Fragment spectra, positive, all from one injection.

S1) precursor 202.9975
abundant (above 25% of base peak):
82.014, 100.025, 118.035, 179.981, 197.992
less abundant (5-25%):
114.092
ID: Probably not a sample metabolite as such: magnesium adduct ion, MgC4H7N2O4S+. (p = 0.50). Retention time: 1.1 min.

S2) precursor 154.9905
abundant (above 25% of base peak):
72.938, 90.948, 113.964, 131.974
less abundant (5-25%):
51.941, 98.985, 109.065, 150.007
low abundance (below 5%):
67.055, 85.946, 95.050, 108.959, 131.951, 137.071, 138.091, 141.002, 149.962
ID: Likely inorganic or metal-containing ion. (p = 0.80). Retention time: 1.1 min.

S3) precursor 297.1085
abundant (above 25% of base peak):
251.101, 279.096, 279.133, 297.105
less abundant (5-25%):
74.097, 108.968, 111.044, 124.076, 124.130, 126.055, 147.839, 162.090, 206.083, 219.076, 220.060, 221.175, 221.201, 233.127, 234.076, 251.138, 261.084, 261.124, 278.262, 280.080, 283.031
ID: Ion formula C13H17N2O6+; adduct and structure open. This scan alone may not settle the call. Retention time: 1.1 min.

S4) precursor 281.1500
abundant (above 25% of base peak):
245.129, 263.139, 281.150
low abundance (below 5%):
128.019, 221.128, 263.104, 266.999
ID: Ion formula C14H21N2O4+; adduct and structure open. This scan alone may not settle the call. (p = 0.98). Retention time: 1.1 min.

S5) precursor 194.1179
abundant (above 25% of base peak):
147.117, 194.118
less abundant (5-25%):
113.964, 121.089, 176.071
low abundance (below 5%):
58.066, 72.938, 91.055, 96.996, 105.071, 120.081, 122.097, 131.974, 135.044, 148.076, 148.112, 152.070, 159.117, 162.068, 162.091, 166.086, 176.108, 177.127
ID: Main product ions: 176.108 C11H14NO+, 162.091 C10H12NO+, 148.076 C9H10NO+, 135.044 C8H7O2+. Ion formula C11H16NO2+; adduct and structure open. Retention time: 1.1 min.

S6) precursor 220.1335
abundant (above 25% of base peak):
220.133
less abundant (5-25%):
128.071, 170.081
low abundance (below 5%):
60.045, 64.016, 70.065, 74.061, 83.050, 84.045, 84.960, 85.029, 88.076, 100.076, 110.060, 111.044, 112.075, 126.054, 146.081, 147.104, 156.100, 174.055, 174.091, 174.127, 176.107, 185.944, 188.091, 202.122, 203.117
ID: Assigned ions: 128.071 C6H10NO2+, 111.044 C6H7O2+, 110.060 C6H8NO+, 60.045 C2H6NO+. Ion C13H18NO2+, likely [M+H]+ of C13H17NO2; structure open. (p = 0.76). Retention time: 1.1 min.

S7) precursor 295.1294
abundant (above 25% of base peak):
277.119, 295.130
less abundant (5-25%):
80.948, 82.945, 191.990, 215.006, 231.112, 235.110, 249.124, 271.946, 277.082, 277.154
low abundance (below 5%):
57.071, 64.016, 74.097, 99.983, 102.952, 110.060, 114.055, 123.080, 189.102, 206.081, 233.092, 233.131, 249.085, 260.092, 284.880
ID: Fragments: 277.119 C14H17N2O4+, 260.092 C14H14NO4+, 249.124 C13H17N2O3+, 206.081 C11H12NO3+, 114.055 C5H8NO2+, 74.097 C4H12N+. Best ion formula, uncertain: C14H19N2O5+. Retention time: 1.1 min.

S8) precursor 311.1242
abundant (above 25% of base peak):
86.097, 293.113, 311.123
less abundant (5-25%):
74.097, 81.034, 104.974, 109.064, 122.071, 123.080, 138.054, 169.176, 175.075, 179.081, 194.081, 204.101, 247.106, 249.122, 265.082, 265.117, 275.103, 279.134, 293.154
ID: Ion C14H19N2O6+, likely [M+H]+ of C14H18N2O6; structure open. This scan alone may not settle the call. (p = 0.76). Retention time: 1.1 min.

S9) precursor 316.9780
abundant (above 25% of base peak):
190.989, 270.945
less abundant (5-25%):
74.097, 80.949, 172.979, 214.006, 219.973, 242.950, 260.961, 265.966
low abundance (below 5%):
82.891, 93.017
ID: Likely inorganic or metal-containing ion. (p = 0.80). Retention time: 1.0 min.

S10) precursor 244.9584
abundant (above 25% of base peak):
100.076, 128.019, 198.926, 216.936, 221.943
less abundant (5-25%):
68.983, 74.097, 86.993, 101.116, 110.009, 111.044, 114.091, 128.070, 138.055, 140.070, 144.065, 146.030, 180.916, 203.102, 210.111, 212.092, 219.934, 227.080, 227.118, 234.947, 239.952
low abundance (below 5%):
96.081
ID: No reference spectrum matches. No confident formula. Retention time: 1.1 min.

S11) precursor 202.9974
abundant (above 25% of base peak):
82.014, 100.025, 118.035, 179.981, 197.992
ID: Probably not a sample metabolite as such: magnesium adduct ion, MgC4H7N2O4S+. (p = 0.50). Retention time: 1.2 min.

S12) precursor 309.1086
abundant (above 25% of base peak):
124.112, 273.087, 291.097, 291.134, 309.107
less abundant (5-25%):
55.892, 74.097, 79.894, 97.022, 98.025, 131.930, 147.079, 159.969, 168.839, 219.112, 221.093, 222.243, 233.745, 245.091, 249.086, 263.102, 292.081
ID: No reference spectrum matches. No confident formula. Losses from the precursor: 2 H2O to 273.087. Fragments with one fitting formula: 124.112 C8H14N+, 74.097 C4H12N+. Retention time: 1.1 min.

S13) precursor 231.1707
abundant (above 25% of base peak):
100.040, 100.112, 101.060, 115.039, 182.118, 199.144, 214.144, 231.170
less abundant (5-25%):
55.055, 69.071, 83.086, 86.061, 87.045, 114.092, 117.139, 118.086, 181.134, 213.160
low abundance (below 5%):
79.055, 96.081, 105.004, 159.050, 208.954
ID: Fragment formulas: 199.144 C10H19N2O2+, 100.112 C6H14N+, 100.040 C4H6NO2+. [M+H]+ of C11H22N2O3; best candidate, uncertain: methyl 4-(6-aminohexylamino)-4-oxobutanoate, COC(=O)CCC(=O)NCCCCCCN. Likely class: Fatty Acyls. (p = 0.57). Retention time: 1.1 min.
Structure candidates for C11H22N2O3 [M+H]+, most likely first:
- methyl 4-(6-aminohexylamino)-4-oxobutanoate, COC(=O)CCC(=O)NCCCCCCN 0.57
- 5-(6-aminohexylamino)-5-oxopentanoic acid, NCCCCCCNC(=O)CCCC(=O)O 0.06
- other 0.37

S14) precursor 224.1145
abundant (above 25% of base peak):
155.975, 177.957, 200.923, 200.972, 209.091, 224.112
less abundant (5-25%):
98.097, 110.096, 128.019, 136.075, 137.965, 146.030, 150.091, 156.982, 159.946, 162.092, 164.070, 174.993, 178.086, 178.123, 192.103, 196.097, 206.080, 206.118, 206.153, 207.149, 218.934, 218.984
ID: Best ion formula, uncertain: C9H14N5O2+. This scan alone may not settle the call. Retention time: 1.2 min.

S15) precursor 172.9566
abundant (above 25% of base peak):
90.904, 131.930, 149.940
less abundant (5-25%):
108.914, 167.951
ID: Likely inorganic or metal-containing ion. (p = 0.80). Retention time: 1.1 min.

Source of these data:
Source given for the study: environmental samples
Instrument: Q Exactive
Preparation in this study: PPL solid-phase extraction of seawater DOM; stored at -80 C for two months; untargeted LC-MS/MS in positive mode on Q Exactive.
Setting: shipboard incubation experiment
Material: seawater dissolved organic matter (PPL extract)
Method: LC-MS/MS positive mode, Q Exactive
Title: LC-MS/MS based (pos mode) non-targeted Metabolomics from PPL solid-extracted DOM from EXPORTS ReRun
